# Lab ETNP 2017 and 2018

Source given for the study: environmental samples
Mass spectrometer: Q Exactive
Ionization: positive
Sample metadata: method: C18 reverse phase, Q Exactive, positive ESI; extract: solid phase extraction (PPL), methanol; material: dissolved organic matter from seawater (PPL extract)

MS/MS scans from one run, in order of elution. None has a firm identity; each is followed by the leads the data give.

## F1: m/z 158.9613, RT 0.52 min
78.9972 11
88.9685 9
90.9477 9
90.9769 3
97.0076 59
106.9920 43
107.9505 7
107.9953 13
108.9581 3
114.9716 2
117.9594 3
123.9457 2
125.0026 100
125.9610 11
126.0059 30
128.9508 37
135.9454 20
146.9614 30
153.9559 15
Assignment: Probably not a sample metabolite as such: iron adduct ion, FeC3H5NO3+. This scan alone may not settle the call.

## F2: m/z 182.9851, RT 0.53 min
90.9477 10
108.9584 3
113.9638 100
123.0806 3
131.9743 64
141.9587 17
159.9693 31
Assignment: Likely inorganic or metal-containing ion.

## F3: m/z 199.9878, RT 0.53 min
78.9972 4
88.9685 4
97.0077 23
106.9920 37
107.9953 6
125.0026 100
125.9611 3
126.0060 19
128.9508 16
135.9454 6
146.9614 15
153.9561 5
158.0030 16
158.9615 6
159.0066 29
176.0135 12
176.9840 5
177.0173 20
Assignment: Probably not a sample metabolite as such: iron adduct ion, FeC5H8N2O3+. This scan alone may not settle the call.

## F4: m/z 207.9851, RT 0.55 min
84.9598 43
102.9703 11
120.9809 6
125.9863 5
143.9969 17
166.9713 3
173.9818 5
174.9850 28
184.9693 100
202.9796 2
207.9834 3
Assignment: Likely inorganic or metal-containing ion.

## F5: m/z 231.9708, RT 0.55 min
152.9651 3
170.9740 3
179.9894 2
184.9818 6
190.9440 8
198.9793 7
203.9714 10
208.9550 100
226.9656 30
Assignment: Likely inorganic or metal-containing ion.

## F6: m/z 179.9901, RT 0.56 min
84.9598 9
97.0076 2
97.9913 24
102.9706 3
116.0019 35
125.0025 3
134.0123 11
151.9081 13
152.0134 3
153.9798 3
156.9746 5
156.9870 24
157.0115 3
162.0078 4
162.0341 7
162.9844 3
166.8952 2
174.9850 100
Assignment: Likely inorganic or metal-containing ion.

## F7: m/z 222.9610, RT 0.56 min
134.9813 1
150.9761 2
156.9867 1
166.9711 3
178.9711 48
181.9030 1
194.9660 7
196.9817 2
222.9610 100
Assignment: Likely inorganic or metal-containing ion.

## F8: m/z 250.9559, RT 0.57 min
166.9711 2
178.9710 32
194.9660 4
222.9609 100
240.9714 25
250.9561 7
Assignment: Likely inorganic or metal-containing ion.

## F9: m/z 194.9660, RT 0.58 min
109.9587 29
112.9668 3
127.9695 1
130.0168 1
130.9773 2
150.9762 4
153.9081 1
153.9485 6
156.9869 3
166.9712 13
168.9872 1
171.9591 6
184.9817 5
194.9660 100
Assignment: Likely inorganic or metal-containing ion.

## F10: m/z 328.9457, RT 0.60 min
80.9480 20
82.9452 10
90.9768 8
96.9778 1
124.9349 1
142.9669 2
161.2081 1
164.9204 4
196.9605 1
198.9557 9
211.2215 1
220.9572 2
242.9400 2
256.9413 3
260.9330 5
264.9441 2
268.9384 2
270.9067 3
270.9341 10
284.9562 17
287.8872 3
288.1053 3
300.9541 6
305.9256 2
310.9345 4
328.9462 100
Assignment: Likely inorganic or metal-containing ion.

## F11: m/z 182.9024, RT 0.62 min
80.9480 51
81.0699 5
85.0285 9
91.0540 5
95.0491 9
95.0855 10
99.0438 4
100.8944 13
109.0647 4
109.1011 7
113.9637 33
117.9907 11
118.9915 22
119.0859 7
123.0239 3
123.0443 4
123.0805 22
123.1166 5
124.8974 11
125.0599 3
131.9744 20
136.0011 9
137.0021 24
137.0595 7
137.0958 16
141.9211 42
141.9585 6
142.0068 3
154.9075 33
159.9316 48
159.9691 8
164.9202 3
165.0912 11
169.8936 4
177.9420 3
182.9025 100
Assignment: Likely inorganic or metal-containing ion. This scan alone may not settle the call.

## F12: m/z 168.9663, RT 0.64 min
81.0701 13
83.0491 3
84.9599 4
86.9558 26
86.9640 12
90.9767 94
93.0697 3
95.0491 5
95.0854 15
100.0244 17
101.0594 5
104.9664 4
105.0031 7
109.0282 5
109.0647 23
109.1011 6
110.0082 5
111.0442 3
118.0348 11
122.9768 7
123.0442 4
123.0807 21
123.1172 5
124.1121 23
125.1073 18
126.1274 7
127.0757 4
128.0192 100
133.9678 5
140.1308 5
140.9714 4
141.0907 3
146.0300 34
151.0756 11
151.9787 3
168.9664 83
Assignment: No formula scored well. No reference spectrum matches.

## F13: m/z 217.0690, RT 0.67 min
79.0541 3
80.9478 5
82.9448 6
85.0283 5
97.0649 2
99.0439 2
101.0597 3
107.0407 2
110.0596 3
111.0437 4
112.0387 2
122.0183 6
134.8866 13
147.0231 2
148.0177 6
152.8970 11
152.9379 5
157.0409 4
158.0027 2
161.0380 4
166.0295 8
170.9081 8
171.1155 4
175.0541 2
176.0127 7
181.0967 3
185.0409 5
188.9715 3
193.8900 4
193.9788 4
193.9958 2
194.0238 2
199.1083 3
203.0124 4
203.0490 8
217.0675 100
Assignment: Likely inorganic or metal-containing ion. This scan alone may not settle the call.

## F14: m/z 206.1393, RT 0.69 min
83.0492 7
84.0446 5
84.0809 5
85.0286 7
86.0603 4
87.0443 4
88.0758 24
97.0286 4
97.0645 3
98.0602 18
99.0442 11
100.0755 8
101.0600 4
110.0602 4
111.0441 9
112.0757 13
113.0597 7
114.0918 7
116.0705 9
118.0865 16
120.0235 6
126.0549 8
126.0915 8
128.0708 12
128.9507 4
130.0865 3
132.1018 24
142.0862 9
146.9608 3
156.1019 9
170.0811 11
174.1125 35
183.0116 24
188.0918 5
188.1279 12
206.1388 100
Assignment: [M+H]+ of C9H19NO4; a weak lead is 4-(dimethylamino)-2-methoxy-6-methyloxane-3,5-diol, COC1OC(C)C(O)C(N(C)C)C1O or something close to it.
Fragment ions: 206.1388 = C9H20NO4+ (precursor); 188.1279 = C9H18NO3+ loss of H2O; 174.1125 = C8H16NO3+ loss of CH4O; 156.1019 = C8H14NO2+ loss of CH6O2; 142.0862 = C7H12NO2+ loss of C2H8O2; 132.1018 = C6H14NO2+ loss of C3H6O2; 130.0865 = C6H12NO2+ loss of C3H8O2; 128.0708 = C6H10NO2+ loss of C3H10O2; 126.0915 = C7H12NO+ loss of C2H8O3; 126.0549 = C6H8NO2+ loss of C3H12O2; 118.0865 = C5H12NO2+ loss of C4H8O2; 116.0705 = C5H10NO2+ loss of C4H10O2; 114.0918 = C6H12NO+ loss of C3H8O3; 113.0597 = C6H9O2+ loss of C3H11NO2; 112.0757 = C6H10NO+ loss of C3H10O3; 111.0441 = C6H7O2+ loss of C3H13NO2; 110.0602 = C6H8NO+ loss of C3H12O3; 101.0600 = C5H9O2+; 100.0755 = C5H10NO+; 99.0442 = C5H7O2+; 98.0602 = C5H8NO+; 97.0645 = C6H9O+; 97.0286 = C5H5O2+; 88.0758 = C4H10NO+; 87.0443 = C4H7O2+; 86.0603 = C4H8NO+; 85.0286 = C4H5O2+; 84.0809 = C5H10N+; 84.0446 = C4H6NO+; 83.0492 = C5H7O+
Ranked candidates for C9H19NO4 [M+H]+: 14% 4-(dimethylamino)-2-methoxy-6-methyloxane-3,5-diol, COC1OC(C)C(O)C(N(C)C)C1O; 86% something else

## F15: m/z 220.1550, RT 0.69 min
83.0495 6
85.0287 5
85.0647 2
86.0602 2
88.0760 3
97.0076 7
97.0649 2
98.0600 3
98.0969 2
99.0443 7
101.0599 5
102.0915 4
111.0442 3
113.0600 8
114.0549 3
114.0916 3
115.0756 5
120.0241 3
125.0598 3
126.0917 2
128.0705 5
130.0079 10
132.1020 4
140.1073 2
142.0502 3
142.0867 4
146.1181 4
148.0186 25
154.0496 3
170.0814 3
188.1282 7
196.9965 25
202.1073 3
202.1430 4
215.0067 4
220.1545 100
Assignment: Tentative composition C10H22NO4+. This scan alone may not settle the call.

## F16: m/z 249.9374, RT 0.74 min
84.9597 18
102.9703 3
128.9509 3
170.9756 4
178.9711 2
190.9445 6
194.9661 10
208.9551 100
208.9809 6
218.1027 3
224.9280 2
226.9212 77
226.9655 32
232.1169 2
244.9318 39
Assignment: Likely inorganic or metal-containing ion.
